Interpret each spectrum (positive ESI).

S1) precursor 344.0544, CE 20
344.0553 (100) = C11H15NNaO10+ (precursor); 169.0596 (75) = C10H10NaO+; 215.0132 (72) = C6H8NaO7+; 167.0538 (52) = C5H11O6+; 151.0720 (40) = C7H12NaO2+; 170.0386 (31); 57.0318 (29) = C3H5O+; 74.0598 (29) = C3H8NO+;
45.0312 (28); 182.0612 (25)
What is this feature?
Likely formula C11H15NO10 ([M+Na]+, ion C11H15NNaO10+). Another ion of the same compound would help confirm this. Estimated probability 0.87. Retention 3.4 min.

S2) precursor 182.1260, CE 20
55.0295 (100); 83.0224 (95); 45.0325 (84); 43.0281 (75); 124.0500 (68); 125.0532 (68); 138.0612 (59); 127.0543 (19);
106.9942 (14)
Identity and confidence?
Candidate ion formulas, none certain: C9H16N3O+ (66% of fragment height). Small ions: 83.0224 C3H3N2O+, 45.0325 C2H5O+. The spectrum may be mixed. Retention 3.8 min.

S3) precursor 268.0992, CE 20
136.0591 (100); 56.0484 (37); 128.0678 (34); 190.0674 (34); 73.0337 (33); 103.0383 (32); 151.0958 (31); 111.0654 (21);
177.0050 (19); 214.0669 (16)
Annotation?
Mass differences fit 3 H2O to 214.0669, C5H8O4 to 136.0591. Small ions: 56.0484 C3H6N+. Retention 3.3 min.

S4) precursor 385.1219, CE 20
136.0596 (100); 250.0705 (41); 148.0360 (28); 46.0633 (21) = C2H8N+; 160.0723 (19); 88.0185 (19); 46.9938 (18) = CH3S+; 109.0492 (18);
134.0257 (18) = C4H8NO2S+; 84.0405 (18)
Best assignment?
Tentatively S-adenosylhomocysteine, Nc1ncnc2c1ncn2C1OC(CSCCC(N)C(=O)O)C(O)C1O (C14H20N6O5S, [M+H]+). Likely class: 5'-deoxyribonucleosides. This scan alone may not settle the call. Estimated probability 0.68. Retention 3.8 min.
Possible structures for C14H20N6O5S [M+H]+ (probability): S-adenosylhomocysteine, Nc1ncnc2c1ncn2C1OC(CSCCC(N)C(=O)O)C(O)C1O (68%); Nc1ncnc2c1N=NC2C1OC(CSCCC(N)C(=O)O)C(O)C1O (4%); Nc1ncnc2c1ncn2C1OC(C(O)SCCC(N)C(=O)O)CC1O (3%); something else (25%)

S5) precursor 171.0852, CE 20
156.0628 (100); 43.0292 (51); 55.0287 (22) = C2H3N2+; 42.0317 (20) = C2H4N+; 68.9969 (20) = C3HO2+; 94.0626 (19); 43.0163 (18); 58.0285 (18) = C2H4NO+;
55.9337 (16); 157.0642 (15)
What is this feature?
The ion is C6H11N4O2+. This scan alone may not settle the call. Estimated probability 0.98. Retention 4.0 min.

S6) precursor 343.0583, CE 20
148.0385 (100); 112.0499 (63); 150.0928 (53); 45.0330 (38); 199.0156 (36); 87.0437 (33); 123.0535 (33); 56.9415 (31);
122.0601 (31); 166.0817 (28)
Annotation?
Small ions: 87.0437 C4H7O2+, 45.0330 C2H5O+. Retention 3.8 min.

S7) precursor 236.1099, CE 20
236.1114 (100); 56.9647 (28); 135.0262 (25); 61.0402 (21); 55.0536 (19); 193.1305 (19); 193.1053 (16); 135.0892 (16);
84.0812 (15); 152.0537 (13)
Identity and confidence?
Mass differences fit HNCO to 193.1053. Small ions: 84.0812 C5H10N+, 55.0536 C4H7+. Possible markers: 84.0812 (lysine or pipecolate immonium). Retention 3.8 min.

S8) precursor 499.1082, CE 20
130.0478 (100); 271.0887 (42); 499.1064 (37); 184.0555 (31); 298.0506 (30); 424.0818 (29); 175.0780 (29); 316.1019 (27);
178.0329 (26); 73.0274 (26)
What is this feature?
Candidate ion formulas, none certain: C23H23N4O5S2+ (100% of fragment height). Small ions: 73.0274 C3H5O2+. Retention 3.7 min.

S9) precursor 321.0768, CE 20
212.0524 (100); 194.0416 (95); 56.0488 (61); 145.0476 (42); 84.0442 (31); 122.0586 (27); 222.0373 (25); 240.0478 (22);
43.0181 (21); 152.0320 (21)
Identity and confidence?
Mass differences fit C6H8O6 to 145.0476. Small ions: 56.0488 C3H6N+, 43.0181 C2H3O+. Retention 3.6 min.

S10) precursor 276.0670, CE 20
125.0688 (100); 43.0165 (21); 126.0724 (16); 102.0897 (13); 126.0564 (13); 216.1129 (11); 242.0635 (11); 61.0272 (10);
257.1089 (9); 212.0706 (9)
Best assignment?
Small ions: 61.0272 C2H5O2+, 43.0165 C2H3O+. Retention 3.4 min.

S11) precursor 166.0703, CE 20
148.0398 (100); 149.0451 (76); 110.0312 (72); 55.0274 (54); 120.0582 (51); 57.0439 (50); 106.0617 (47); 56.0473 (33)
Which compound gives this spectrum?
Likely formula C6H7N5O ([M+H]+, ion C6H8N5O+). Much of the strong signal is not assigned to this ion. The spectrum may be mixed. Retention 3.3 min.

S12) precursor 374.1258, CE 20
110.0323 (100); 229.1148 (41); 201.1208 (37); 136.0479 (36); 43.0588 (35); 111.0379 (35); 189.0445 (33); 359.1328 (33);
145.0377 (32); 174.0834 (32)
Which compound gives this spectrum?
Unassigned. Retention 3.8 min.

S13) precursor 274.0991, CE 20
274.0993 (100) = C10H16N3O6+ (precursor); 70.0640 (48) = C4H8N+; 68.0483 (15) = C4H6N+; 159.0748 (14) = C6H11N2O3+; 43.0170 (13) = C2H3O+; 134.0428 (12) = C4H8NO4+; 141.0624 (12); 46.0288 (11) = CH4NO+;
71.0481 (10) = C4H7O+; 158.0901 (10) = C6H12N3O2+
Best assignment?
Best ion formula, uncertain: C10H16N3O6+. This scan alone may not settle the call. Estimated probability 0.75. Retention 3.8 min.

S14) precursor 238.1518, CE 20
45.0330 (100) = C2H5O+; 193.1305 (70) = C11H17N2O+ (CH3NO lost); 108.0666 (29); 238.1546 (25) = C12H20N3O2+ (precursor); 43.0179 (23) = C2H3O+; 62.0602 (16) = C2H8NO+; 95.0682 (15); 118.0530 (15);
123.0401 (13); 55.0540 (13) = C4H7+
What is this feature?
Best ion formula, uncertain: C12H20N3O2+. This scan alone may not settle the call. Estimated probability 0.74. Retention 3.8 min.

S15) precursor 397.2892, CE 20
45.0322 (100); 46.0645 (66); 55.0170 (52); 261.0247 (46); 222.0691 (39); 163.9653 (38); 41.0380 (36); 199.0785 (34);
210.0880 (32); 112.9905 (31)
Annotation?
Small ions: 55.0170 C3H3O+, 46.0645 C2H8N+, 45.0322 C2H5O+, 41.0380 C3H5+. Retention 3.3 min.

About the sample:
Species: Homo sapiens
Mass spectrometer: Bruker TIMS tof MS
Extract: FASP filtrate
Material: urine
Sample metadata: sample source: Urine; factor: Metabolite peak Area; chromatography: Reversed phase; Bruker Intensity Solo 1.8 C18-2 (2.1 × 100 mm 1.8 μm 90 Å)
Study: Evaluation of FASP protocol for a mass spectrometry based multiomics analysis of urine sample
